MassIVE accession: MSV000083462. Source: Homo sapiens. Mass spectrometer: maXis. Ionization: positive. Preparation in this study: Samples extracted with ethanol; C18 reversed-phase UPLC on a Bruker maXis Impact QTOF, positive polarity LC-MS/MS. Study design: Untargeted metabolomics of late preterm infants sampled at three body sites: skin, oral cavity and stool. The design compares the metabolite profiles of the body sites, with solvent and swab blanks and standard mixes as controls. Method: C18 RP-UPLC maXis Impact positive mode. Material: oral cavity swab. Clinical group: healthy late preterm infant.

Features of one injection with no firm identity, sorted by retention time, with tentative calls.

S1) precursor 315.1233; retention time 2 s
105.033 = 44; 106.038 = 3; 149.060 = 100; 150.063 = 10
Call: Tentatively Diethylene glycol dibenzoate, O=C(OCCOCCOC(=O)c1ccccc1)c1ccccc1 (C18H18O5, [M+H]+).
Fragment ions: 149.060 C9H9O2+ | 105.033 C7H5O+
Possible structures for C18H18O5 [M+H]+ (probability): Diethylene glycol dibenzoate, O=C(OCCOCCOC(=O)c1ccccc1)c1ccccc1 0.56 | something else 0.44

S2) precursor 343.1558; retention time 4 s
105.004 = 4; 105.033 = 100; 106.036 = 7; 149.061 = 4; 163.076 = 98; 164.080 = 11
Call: Tentatively Di(propylene glycol) dibenzoate, CC(COCC(C)OC(=O)c1ccccc1)OC(=O)c1ccccc1 (C20H22O5, [M+H]+). Likely class: Benzene and substituted derivatives.
Fragment ions: 163.076 C10H11O2+ | 149.061 C9H9O2+ | 105.033 C7H5O+
Possible structures for C20H22O5 [M+H]+ (probability): Di(propylene glycol) dibenzoate, CC(COCC(C)OC(=O)c1ccccc1)OC(=O)c1ccccc1 0.61 | 2-(2-benzoyloxypropoxy)propyl benzoate, CC(COC(=O)c1ccccc1)OCC(C)OC(=O)c1ccccc1 0.11 | 3-(3-benzoyloxypropoxy)propyl benzoate, O=C(OCCCOCCCOC(=O)c1ccccc1)c1ccccc1 0.10 | 2-(1-benzoyloxypropan-2-yloxy)propyl benzoate, CC(COC(=O)c1ccccc1)OC(C)COC(=O)c1ccccc1 0.09 | something else 0.09

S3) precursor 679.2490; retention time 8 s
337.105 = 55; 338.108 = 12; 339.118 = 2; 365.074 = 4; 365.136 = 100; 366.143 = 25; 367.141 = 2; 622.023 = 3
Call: Tentative formulas, best first: C29H43O18+ 0.08.

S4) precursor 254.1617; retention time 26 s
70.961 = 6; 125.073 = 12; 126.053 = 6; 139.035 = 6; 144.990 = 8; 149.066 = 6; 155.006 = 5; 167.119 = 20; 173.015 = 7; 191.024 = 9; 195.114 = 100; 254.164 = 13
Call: [M+H]+ of C11H19N5O2; a weak lead is Verpacamide A, NC(N)=NCCCC1NC(=O)C2CCCN2C1=O or something close to it. This scan alone may not settle the call.
Fragment ions: 254.164 C11H20N5O2+ precursor | 195.114 C10H15N2O2+ | 167.119 C9H15N2O+
Possible structures for C11H19N5O2 [M+H]+ (probability): Verpacamide A, NC(N)=NCCCC1NC(=O)C2CCCN2C1=O 0.57 | something else 0.43

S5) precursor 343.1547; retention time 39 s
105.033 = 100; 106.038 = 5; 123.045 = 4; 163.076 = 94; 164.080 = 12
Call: Tentatively Di(propylene glycol) dibenzoate, CC(COCC(C)OC(=O)c1ccccc1)OC(=O)c1ccccc1 (C20H22O5, [M+H]+). Likely class: Benzene and substituted derivatives.
Fragment ions: 163.076 C10H11O2+ | 123.045 C7H7O2+ | 105.033 C7H5O+
Possible structures for C20H22O5 [M+H]+ (probability): Di(propylene glycol) dibenzoate, CC(COCC(C)OC(=O)c1ccccc1)OC(=O)c1ccccc1 0.61 | 2-(2-benzoyloxypropoxy)propyl benzoate, CC(COC(=O)c1ccccc1)OCC(C)OC(=O)c1ccccc1 0.11 | 3-(3-benzoyloxypropoxy)propyl benzoate, O=C(OCCCOCCCOC(=O)c1ccccc1)c1ccccc1 0.10 | 2-(1-benzoyloxypropan-2-yloxy)propyl benzoate, CC(COC(=O)c1ccccc1)OC(C)COC(=O)c1ccccc1 0.09 | something else 0.09

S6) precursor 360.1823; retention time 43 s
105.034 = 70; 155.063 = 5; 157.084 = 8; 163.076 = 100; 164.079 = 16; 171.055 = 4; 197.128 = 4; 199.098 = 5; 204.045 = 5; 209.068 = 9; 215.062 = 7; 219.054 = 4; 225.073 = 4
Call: Tentatively Di(propylene glycol) dibenzoate, CC(COCC(C)OC(=O)c1ccccc1)OC(=O)c1ccccc1 (C20H22O5, [M+NH4]+). Likely class: Benzene and substituted derivatives.
Fragment ions: 199.098 C10H15O4+ | 163.076 C10H11O2+ | 105.034 C7H5O+
Possible structures for C20H22O5 [M+NH4]+ (probability): Di(propylene glycol) dibenzoate, CC(COCC(C)OC(=O)c1ccccc1)OC(=O)c1ccccc1 0.61 | 2-(2-benzoyloxypropoxy)propyl benzoate, CC(COC(=O)c1ccccc1)OCC(C)OC(=O)c1ccccc1 0.14 | 2-(1-benzoyloxypropan-2-yloxy)propyl benzoate, CC(COC(=O)c1ccccc1)OC(C)COC(=O)c1ccccc1 0.06 | 3-(3-benzoyloxypropoxy)propyl benzoate, O=C(OCCCOCCCOC(=O)c1ccccc1)c1ccccc1 0.04 | something else 0.15

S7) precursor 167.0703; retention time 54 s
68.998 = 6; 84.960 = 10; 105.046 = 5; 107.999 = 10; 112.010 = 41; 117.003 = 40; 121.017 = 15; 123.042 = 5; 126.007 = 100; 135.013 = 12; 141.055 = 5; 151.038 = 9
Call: Tentative composition C9H11O3+. This spectrum alone may not be enough to confirm it. Some main peaks are unassigned, so the spectrum may be mixed.

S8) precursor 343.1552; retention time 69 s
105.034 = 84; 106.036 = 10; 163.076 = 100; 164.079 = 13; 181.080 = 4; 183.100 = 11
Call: Tentatively Di(propylene glycol) dibenzoate, CC(COCC(C)OC(=O)c1ccccc1)OC(=O)c1ccccc1 (C20H22O5, [M+H]+). Likely class: Benzene and substituted derivatives.
Fragment ions: 163.076 C10H11O2+ | 105.034 C7H5O+
Possible structures for C20H22O5 [M+H]+ (probability): Di(propylene glycol) dibenzoate, CC(COCC(C)OC(=O)c1ccccc1)OC(=O)c1ccccc1 0.61 | 2-(2-benzoyloxypropoxy)propyl benzoate, CC(COC(=O)c1ccccc1)OCC(C)OC(=O)c1ccccc1 0.11 | 3-(3-benzoyloxypropoxy)propyl benzoate, O=C(OCCCOCCCOC(=O)c1ccccc1)c1ccccc1 0.10 | 2-(1-benzoyloxypropan-2-yloxy)propyl benzoate, CC(COC(=O)c1ccccc1)OC(C)COC(=O)c1ccccc1 0.09 | something else 0.09

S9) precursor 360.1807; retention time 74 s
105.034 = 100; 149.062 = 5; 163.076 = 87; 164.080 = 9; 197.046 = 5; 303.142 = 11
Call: Tentatively Di(propylene glycol) dibenzoate, CC(COCC(C)OC(=O)c1ccccc1)OC(=O)c1ccccc1 (C20H22O5, [M+NH4]+). Likely class: Benzene and substituted derivatives.
Fragment ions: 163.076 C10H11O2+ | 105.034 C7H5O+
Possible structures for C20H22O5 [M+NH4]+ (probability): Di(propylene glycol) dibenzoate, CC(COCC(C)OC(=O)c1ccccc1)OC(=O)c1ccccc1 0.62 | 2-(2-benzoyloxypropoxy)propyl benzoate, CC(COC(=O)c1ccccc1)OCC(C)OC(=O)c1ccccc1 0.14 | 2-(1-benzoyloxypropan-2-yloxy)propyl benzoate, CC(COC(=O)c1ccccc1)OC(C)COC(=O)c1ccccc1 0.06 | 3-(3-benzoyloxypropoxy)propyl benzoate, O=C(OCCCOCCCOC(=O)c1ccccc1)c1ccccc1 0.04 | something else 0.14

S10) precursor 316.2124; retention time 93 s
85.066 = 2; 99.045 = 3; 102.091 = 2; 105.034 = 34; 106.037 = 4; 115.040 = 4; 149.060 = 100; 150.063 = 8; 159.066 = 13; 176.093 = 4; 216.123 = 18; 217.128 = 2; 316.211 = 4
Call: [M+H]+ of C16H29NO5; a weak lead is COC(=O)CCC(=O)OCCN1C(C)(C)CC(O)CC1(C)C or something close to it. This scan alone may not settle the call.
Fragment ions: 316.211 C16H30NO5+ precursor | 216.123 C10H18NO4+ | 159.066 C7H11O4+ | 149.060 C9H9O2+ | 105.034 C7H5O+
Possible structures for C16H29NO5 [M+H]+ (probability): COC(=O)CCC(=O)OCCN1C(C)(C)CC(O)CC1(C)C 0.33 | C=C(CC(=O)OC)OOCCN1C(C)(C)CC(O)CC1(C)C 0.06 | COC(=O)CCC(=O)OCCN1C(C)(C)CCC(O)C1(C)C 0.04 | something else 0.57

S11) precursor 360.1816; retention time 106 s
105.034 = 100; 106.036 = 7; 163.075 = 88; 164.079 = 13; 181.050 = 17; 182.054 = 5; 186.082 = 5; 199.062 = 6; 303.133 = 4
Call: Tentatively Di(propylene glycol) dibenzoate, CC(COCC(C)OC(=O)c1ccccc1)OC(=O)c1ccccc1 (C20H22O5, [M+NH4]+). Likely class: Benzene and substituted derivatives.
Fragment ions: 181.050 C9H9O4+ | 163.075 C10H11O2+ | 105.034 C7H5O+
Possible structures for C20H22O5 [M+NH4]+ (probability): Di(propylene glycol) dibenzoate, CC(COCC(C)OC(=O)c1ccccc1)OC(=O)c1ccccc1 0.62 | 2-(2-benzoyloxypropoxy)propyl benzoate, CC(COC(=O)c1ccccc1)OCC(C)OC(=O)c1ccccc1 0.14 | 2-(1-benzoyloxypropan-2-yloxy)propyl benzoate, CC(COC(=O)c1ccccc1)OC(C)COC(=O)c1ccccc1 0.06 | 3-(3-benzoyloxypropoxy)propyl benzoate, O=C(OCCCOCCCOC(=O)c1ccccc1)c1ccccc1 0.04 | something else 0.14

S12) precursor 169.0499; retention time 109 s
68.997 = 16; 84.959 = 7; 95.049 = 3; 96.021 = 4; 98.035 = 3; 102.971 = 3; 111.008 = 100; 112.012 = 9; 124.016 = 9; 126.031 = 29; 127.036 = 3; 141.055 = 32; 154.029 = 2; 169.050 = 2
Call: Tentatively 2,6-Dimethoxyquinone, COC1=CC(=O)C=C(OC)C1=O (C8H8O4, [M+H]+). Likely class: Organooxygen compounds.
Fragment ions: 169.050 C8H9O4+ precursor | 141.055 C7H9O3+ | 126.031 C6H6O3+• | 111.008 C5H3O3+ | 68.997 C3HO2+
Possible structures for C8H8O4 [M+H]+ (probability): 2,6-Dimethoxyquinone, COC1=CC(=O)C=C(OC)C1=O 0.60 | 2,5-Dimethoxy-1,4-benzoquinone, COC1=CC(=O)C(OC)=CC1=O 0.14 | 4,5-dimethoxycyclohexa-3,5-diene-1,2-dione, COC1=CC(=O)C(=O)C=C1OC 0.05 | 3,5-dimethoxycyclohexa-3,5-diene-1,2-dione, COC1=CC(=O)C(=O)C(OC)=C1 0.04 | something else 0.17

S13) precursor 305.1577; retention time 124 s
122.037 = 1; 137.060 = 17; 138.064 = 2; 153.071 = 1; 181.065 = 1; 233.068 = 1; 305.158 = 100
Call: [M+Na]+ of C12H26O7, probably Hexaethylene glycol, OCCOCCOCCOCCOCCOCCO. Another ion of the same compound would help confirm this.
Fragment ions: 305.158 C12H26NaO7+ precursor | 137.060 C8H9O2+

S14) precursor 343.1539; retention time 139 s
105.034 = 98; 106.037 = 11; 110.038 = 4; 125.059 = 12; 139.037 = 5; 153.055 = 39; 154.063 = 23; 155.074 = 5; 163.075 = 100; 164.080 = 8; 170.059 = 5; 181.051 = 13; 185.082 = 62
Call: [M+H]+ of C20H22O5; probably Di(propylene glycol) dibenzoate, CC(COCC(C)OC(=O)c1ccccc1)OC(=O)c1ccccc1 or a near isomer. Likely class: Benzene and substituted derivatives.
Fragment ions: 185.082 C9H13O4+ | 181.051 C9H9O4+ | 163.075 C10H11O2+ | 154.063 C8H10O3+• | 153.055 C8H9O3+ | 125.059 C7H9O2+ | 105.034 C7H5O+
Possible structures for C20H22O5 [M+H]+ (probability): Di(propylene glycol) dibenzoate, CC(COCC(C)OC(=O)c1ccccc1)OC(=O)c1ccccc1 0.39 | 2-(2-benzoyloxypropoxy)propyl benzoate, CC(COC(=O)c1ccccc1)OCC(C)OC(=O)c1ccccc1 0.17 | 3-(3-benzoyloxypropoxy)propyl benzoate, O=C(OCCCOCCCOC(=O)c1ccccc1)c1ccccc1 0.09 | 2-(1-benzoyloxypropan-2-yloxy)propyl benzoate, CC(COC(=O)c1ccccc1)OC(C)COC(=O)c1ccccc1 0.04 | something else 0.31

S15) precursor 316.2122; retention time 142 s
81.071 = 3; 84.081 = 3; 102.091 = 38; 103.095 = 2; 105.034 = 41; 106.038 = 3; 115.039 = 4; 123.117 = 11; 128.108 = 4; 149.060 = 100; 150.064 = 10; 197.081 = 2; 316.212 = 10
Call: C16H30NO5+; most likely C16H29NO5 as [M+H]+. No structure assigned. This scan alone may not settle the call.
Fragment ions: 316.212 C16H30NO5+ precursor | 149.060 C9H9O2+ | 128.108 C7H14NO+ | 123.117 C9H15+ | 115.039 C5H7O3+ | 105.034 C7H5O+ | 102.091 C5H12NO+
Possible structures for C16H29NO5 [M+H]+ (probability): COC(=O)CCC(=O)OCCN1C(C)(C)CC(O)CC1(C)C 0.09 | CC1(C)CC(OC(=O)CCCC(=O)O)CC(C)(C)N1CCO (in silico) 0.03 | something else 0.88

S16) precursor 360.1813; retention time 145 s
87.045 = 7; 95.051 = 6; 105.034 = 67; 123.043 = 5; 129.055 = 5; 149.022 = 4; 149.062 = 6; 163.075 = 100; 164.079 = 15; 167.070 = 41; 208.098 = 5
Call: Tentatively Di(propylene glycol) dibenzoate, CC(COCC(C)OC(=O)c1ccccc1)OC(=O)c1ccccc1 (C20H22O5, [M+NH4]+). Likely class: Benzene and substituted derivatives.
Fragment ions: 208.098 C11H14NO3+ | 167.070 C9H11O3+ | 163.075 C10H11O2+ | 129.055 C6H9O3+ | 123.043 C7H7O2+ | 105.034 C7H5O+
Possible structures for C20H22O5 [M+NH4]+ (probability): Di(propylene glycol) dibenzoate, CC(COCC(C)OC(=O)c1ccccc1)OC(=O)c1ccccc1 0.60 | 2-(2-benzoyloxypropoxy)propyl benzoate, CC(COC(=O)c1ccccc1)OCC(C)OC(=O)c1ccccc1 0.14 | 2-(1-benzoyloxypropan-2-yloxy)propyl benzoate, CC(COC(=O)c1ccccc1)OC(C)COC(=O)c1ccccc1 0.06 | 3-(3-benzoyloxypropoxy)propyl benzoate, O=C(OCCCOCCCOC(=O)c1ccccc1)c1ccccc1 0.04 | something else 0.16

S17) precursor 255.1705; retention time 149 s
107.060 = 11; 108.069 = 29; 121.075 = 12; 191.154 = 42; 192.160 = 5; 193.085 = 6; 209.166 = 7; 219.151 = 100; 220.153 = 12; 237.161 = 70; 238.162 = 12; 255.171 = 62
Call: C13H23N2O3+; most likely C13H22N2O3 as [M+H]+. No structure assigned.
Fragment ions: 255.171 C13H23N2O3+ precursor | 237.161 C13H21N2O2+ | 209.166 C12H21N2O+ | 191.154 C12H19N2+ | 108.069 C6H8N2+• | 107.060 C6H7N2+
Possible structures for C13H22N2O3 [M+H]+ (probability): O=C(O)CCCCCCCCC(O)c1cnc[nH]1 (in silico) 0.11 | something else 0.89

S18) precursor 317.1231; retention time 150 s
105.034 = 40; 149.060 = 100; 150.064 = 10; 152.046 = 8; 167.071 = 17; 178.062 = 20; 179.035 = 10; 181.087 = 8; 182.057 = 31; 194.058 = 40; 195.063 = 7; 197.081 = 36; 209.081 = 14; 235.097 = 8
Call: C14H21O8+; most likely C14H20O8 as [M+H]+. No structure assigned. This scan alone may not settle the call.
Fragment ions: 235.097 C13H15O4+ | 209.081 C11H13O4+ | 197.081 C10H13O4+ | 194.058 C10H10O4+• | 182.057 C9H10O4+• | 181.087 C10H13O3+ | 178.062 C10H10O3+• | 167.071 C9H11O3+ | 149.060 C9H9O2+ | 105.034 C7H5O+

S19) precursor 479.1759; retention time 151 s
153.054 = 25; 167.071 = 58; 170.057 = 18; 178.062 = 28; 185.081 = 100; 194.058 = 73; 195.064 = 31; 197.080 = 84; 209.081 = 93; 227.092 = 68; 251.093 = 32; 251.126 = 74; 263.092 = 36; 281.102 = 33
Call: [M+H]+ of C20H30O13; probably Kelampayoside A, COc1cc(OC2OC(COC3OCC(O)(CO)C3O)C(O)C(O)C2O)cc(OC)c1OC or a near isomer. Likely class: Organooxygen compounds.
Fragment ions: 281.102 C14H17O6+ | 263.092 C14H15O5+ | 251.093 C13H15O5+ | 227.092 C11H15O5+ | 209.081 C11H13O4+ | 197.080 C10H13O4+ | 194.058 C10H10O4+• | 185.081 C9H13O4+ | 178.062 C10H10O3+• | 170.057 C8H10O4+• | 167.071 C9H11O3+ | 153.054 C8H9O3+
Possible structures for C20H30O13 [M+H]+ (probability): Kelampayoside A, COc1cc(OC2OC(COC3OCC(O)(CO)C3O)C(O)C(O)C2O)cc(OC)c1OC 0.24 | COc1cc(OC2OC(COC3OCC(O)C(O)C3O)C(O)C(O)C2O)cc(OC)c1OC 0.03 | something else 0.73

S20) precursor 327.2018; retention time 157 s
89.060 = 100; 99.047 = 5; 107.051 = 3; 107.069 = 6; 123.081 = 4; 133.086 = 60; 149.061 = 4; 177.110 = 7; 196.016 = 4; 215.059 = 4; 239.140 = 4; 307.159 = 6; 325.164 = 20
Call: [M+H]+ of C14H30O8, probably heptaethylene glycol, OCCOCCOCCOCCOCCOCCOCCO. Likely class: Organooxygen compounds. This scan alone may not settle the call.
Fragment ions: 133.086 C6H13O3+ (piece *CCOCCOCCO) | 89.060 C4H9O2+ (piece *CCOCCO)
Possible structures for C14H30O8 [M+H]+ (probability): heptaethylene glycol, OCCOCCOCCOCCOCCOCCOCCO 0.90 | something else 0.10

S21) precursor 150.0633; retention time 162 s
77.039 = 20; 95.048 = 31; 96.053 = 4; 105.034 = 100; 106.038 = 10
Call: Composition C9H9O2+; not identified further. What was isolated is the M+1 isotope of that ion.

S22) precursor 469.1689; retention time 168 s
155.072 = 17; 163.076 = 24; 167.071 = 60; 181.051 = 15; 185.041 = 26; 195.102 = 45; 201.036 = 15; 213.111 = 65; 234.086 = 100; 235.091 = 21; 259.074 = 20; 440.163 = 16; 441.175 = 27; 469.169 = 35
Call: C20H30NaO11+; most likely C20H30O11 as [M+Na]+. No structure assigned. This scan alone may not settle the call.
Fragment ions: 469.169 C20H30NaO11+ precursor | 441.175 C19H30NaO10+ | 440.163 C19H29NaO10+• | 234.086 C11H15NaO4+• | 213.111 C11H17O4+ | 201.036 C6H10NaO6+ | 195.102 C11H15O3+ | 185.041 C6H10NaO5+ | 167.071 C9H11O3+ | 163.076 C10H11O2+
Possible structures for C20H30O11 [M+Na]+ (probability): COc1cc(C=CCO)cc(OC)c1OC(CO)COC1OC(CO)C(O)C(O)C1O 0.33 | something else 0.67

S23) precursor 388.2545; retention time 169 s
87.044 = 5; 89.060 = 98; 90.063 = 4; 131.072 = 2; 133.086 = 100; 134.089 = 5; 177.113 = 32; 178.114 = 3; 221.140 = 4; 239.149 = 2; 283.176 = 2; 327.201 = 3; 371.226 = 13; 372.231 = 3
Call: [M+NH4]+ of C16H34O9, probably Octaethylene glycol, OCCOCCOCCOCCOCCOCCOCCOCCO. Likely class: Organooxygen compounds.
Fragment ions: 371.226 C16H35O9+ | 177.113 C8H17O4+ (piece *CCOCCOCCOCCO) | 133.086 C6H13O3+ (piece *CCOCCOCCO) | 89.060 C4H9O2+ (piece *CCOCCO) | 87.044 C4H7O2+
Possible structures for C16H34O9 [M+NH4]+ (probability): Octaethylene glycol, OCCOCCOCCOCCOCCOCCOCCOCCO 0.89 | something else 0.11

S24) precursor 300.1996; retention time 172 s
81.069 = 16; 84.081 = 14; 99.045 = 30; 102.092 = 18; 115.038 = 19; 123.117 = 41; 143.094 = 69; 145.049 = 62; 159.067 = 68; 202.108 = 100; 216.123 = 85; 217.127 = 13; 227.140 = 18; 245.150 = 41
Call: By mass alone: 123.117 C9H15+, 102.092 C5H12NO+, 99.045 C5H7O2+, 84.081 C5H10N+.

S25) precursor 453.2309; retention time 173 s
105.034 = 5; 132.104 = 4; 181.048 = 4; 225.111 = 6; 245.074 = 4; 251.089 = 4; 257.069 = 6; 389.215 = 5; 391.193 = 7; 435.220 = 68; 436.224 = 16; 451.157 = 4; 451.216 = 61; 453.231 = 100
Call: Tentative composition C19H34N4NaO7+. Another ion of the same compound would help confirm this.

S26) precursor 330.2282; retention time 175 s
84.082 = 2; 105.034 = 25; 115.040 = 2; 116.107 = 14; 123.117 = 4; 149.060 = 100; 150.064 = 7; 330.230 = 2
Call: Tentative composition C17H32NO5+. This spectrum alone may not be enough to confirm it.
Fragment ions: 330.230 C17H32NO5+ precursor | 149.060 C9H9O2+ | 123.117 C9H15+ | 105.034 C7H5O+

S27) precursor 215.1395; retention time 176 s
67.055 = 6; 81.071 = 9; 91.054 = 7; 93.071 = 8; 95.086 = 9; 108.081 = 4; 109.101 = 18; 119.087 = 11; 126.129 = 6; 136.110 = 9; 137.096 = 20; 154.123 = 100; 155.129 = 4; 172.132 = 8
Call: Tentative composition C10H19N2O3+.
Fragment ions: 154.123 C9H16NO+ | 137.096 C9H13O+ | 126.129 C8H16N+ | 109.101 C8H13+ | 108.081 C7H10N+ | 95.086 C7H11+ | 91.054 C7H7+ | 67.055 C5H7+
Possible structures for C10H18N2O3 [M+H]+ (probability): 2-[1-[(carbamoylamino)methyl]cyclohexyl]acetic acid, NC(=O)NCC1(CC(=O)O)CCCCC1 0.23 | something else 0.77

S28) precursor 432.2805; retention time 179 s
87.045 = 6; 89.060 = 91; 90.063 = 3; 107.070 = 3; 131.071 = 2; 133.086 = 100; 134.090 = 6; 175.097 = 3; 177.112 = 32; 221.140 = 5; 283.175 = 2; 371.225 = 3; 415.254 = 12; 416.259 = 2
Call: [M+NH4]+ of C18H38O10, probably Nonaethylene glycol, OCCOCCOCCOCCOCCOCCOCCOCCOCCO. Likely class: Organooxygen compounds.
Fragment ions: 415.254 C18H39O10+ | 221.140 C10H21O5+ (piece *CCOCCOCCOCCOCCO) | 177.112 C8H17O4+ (piece *CCOCCOCCOCCO) | 133.086 C6H13O3+ (piece *CCOCCOCCO) | 89.060 C4H9O2+ (piece *CCOCCO) | 87.045 C4H7O2+
Possible structures for C18H38O10 [M+NH4]+ (probability): Nonaethylene glycol, OCCOCCOCCOCCOCCOCCOCCOCCOCCO 0.88 | something else 0.12

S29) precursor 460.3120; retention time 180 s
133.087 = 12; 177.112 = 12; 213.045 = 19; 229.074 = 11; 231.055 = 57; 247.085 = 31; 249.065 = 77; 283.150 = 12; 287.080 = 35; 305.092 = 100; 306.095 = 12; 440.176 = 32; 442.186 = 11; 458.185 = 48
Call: Tentative composition C20H46NO10+. This scan alone may not settle the call. Some main peaks are unassigned, so the spectrum may be mixed.
